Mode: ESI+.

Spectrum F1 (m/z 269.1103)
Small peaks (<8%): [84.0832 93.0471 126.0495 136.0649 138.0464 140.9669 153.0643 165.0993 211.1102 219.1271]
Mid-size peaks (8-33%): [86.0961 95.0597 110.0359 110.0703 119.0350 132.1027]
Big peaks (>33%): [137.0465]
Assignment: Low-mass fragments fit 132.1027 C6H14NO2+, 95.0597 C5H7N2+, 86.0961 C5H12N+. It comes off at 29 s.

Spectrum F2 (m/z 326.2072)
Mid-size peaks (8-33%): [86.0973 [C5H12N+] 110.0733 112.9528 126.0763 130.0468 133.0289 [C8H5O2+] 141.9767 147.0788 160.8593 167.1151 192.9678 195.1212 214.1263 219.0154 238.0492 238.1136]
Big peaks (>33%): [116.0700 [C5H10NO2+] 213.1240 [C10H17N2O3+]]
Assignment: Best ion formula, uncertain: C16H28N3O4+. It comes off at 121 s.
Possible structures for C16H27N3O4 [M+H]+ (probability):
  0.30 Ile-Pro-Pro, CCC(C)C(N)C(=O)N1CCCC1C(=O)N1CCCC1C(=O)O
  0.16 Leu-Pro-Pro, CC(C)CC(N)C(=O)N1CCCC1C(=O)N1CCCC1C(=O)O
  0.54 none of these

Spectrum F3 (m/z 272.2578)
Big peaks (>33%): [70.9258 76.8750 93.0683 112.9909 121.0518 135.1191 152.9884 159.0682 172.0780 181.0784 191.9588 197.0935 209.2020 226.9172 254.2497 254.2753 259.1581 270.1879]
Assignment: Best ion formula, uncertain: C16H34NO2+. Much of the strong signal is not assigned to this ion. It comes off at 349 s.

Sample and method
Organism listed for the study: Homo sapiens
Instrument: maXis
Study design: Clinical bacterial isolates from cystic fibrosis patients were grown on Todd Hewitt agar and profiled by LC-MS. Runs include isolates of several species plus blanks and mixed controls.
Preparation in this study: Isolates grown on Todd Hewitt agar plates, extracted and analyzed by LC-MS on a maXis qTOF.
This injection: medium: Todd Hewitt agar; material: clinical isolate from cystic fibrosis patient
Data set: CF Strains Todd Hewitt Agar
